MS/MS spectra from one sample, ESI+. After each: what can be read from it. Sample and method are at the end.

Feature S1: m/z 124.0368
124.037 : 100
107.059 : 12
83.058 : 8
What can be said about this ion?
Best ion formula, uncertain: C4H7NNaO2+. A better scan would help confirm this. Retention 8.0 min.

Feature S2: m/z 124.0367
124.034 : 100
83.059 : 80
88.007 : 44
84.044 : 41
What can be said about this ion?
Best ion formula, uncertain: C4H7NNaO2+. A better scan would help confirm this. Retention 8.0 min.

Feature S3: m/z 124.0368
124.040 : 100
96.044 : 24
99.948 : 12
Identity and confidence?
Best ion formula, uncertain: C4H7NNaO2+. A better scan would help confirm this. Retention 7.9 min.

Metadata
Sample metadata: blank or medium control
